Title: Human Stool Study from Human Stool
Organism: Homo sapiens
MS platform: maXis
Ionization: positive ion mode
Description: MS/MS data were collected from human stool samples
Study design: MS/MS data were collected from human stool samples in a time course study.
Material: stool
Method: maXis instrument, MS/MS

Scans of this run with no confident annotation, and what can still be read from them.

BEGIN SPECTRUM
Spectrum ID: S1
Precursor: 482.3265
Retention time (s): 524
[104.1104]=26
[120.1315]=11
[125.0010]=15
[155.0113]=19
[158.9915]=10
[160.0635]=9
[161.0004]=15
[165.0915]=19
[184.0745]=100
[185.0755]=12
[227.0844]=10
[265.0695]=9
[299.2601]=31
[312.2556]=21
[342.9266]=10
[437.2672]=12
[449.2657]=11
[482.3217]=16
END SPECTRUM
Losses from the precursor: C2H7N to 437.2672. Tentative formulas, best first: C23H49NO7P+ (score 0.19, explains 78%). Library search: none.

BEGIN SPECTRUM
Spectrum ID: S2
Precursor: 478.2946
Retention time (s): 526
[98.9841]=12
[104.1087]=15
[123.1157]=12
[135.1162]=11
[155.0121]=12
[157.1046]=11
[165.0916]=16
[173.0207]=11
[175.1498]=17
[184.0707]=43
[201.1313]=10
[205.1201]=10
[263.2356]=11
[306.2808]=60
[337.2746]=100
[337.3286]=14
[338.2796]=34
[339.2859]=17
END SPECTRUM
Losses from the precursor: C2H8NO4P to 337.2746. Fragment formulas: 337.2746 C21H37O3+, 306.2808 C20H36NO+, 175.1498 C13H19+, 165.0916 C10H13O2+, 104.1087 C5H14NO+, 98.9841 H4O4P+. Ion formula probably C23H45NO7P+. Class: Glycerophospholipids.

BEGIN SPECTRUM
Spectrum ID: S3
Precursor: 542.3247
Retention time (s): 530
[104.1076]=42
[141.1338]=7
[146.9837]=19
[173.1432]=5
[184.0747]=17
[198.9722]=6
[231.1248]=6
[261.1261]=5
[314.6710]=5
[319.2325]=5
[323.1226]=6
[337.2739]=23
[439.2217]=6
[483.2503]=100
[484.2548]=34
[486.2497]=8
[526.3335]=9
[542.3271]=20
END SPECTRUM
Losses from the precursor: C3H9N to 483.2503. Likely the lipid LPC 18:2 (C26H50NO7P, [M+Na]+). Another ion of the same compound would help confirm this.

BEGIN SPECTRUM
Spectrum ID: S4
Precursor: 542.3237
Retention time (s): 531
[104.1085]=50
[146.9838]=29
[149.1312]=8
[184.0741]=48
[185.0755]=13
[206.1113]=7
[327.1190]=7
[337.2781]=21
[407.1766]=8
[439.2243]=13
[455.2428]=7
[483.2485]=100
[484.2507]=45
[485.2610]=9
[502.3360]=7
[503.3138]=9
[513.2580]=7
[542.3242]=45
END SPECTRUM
Losses from the precursor: C3H9N to 483.2485. Fragments: 485.2610 C23H43NaO7P+, 483.2485 C23H41NaO7P+, 439.2243 C21H37NaO6P+, 104.1085 C5H14NO+. Likely the lipid LPC 18:2 (C26H50NO7P, [M+Na]+).

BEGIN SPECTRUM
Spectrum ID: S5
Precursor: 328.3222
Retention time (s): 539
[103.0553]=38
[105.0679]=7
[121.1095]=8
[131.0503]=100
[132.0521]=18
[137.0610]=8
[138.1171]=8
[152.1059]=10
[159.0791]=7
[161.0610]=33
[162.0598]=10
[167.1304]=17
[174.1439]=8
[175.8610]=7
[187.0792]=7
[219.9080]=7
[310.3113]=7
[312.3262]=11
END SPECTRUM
Ion formula probably C20H42NO2+.

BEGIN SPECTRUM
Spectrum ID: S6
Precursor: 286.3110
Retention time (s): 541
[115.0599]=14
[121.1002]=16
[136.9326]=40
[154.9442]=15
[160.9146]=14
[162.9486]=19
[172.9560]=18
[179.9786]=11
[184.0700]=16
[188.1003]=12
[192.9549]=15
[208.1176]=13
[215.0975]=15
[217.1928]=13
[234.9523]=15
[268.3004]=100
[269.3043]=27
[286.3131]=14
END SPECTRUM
Losses from the precursor: H2O to 268.3004. Ion formula probably C18H40NO+. Much of the strong signal is not assigned to this ion.

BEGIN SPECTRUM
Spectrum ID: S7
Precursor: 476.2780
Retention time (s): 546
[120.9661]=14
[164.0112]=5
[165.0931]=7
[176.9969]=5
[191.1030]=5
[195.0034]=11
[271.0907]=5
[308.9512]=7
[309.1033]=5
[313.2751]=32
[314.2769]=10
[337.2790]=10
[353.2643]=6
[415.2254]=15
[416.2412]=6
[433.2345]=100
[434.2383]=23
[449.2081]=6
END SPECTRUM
Fragment formulas: 433.2345 C19H39NaO7P+, 415.2254 C19H37NaO6P+, 313.2751 C19H37O3+. A weak lead: LPE 16:0, C21H44NO7P, [M+Na]+.

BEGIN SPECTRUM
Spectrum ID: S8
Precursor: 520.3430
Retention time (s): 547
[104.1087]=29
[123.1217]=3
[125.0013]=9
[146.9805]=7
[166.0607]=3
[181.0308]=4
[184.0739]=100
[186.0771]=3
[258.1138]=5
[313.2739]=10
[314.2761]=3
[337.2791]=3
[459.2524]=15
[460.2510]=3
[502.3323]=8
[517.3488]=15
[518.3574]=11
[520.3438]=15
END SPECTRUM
Main product ions: 184.0739 C5H15NO4P+, 104.1087 C5H14NO+. A weak lead: LPC 18:2, C26H50NO7P, [M+H]+.
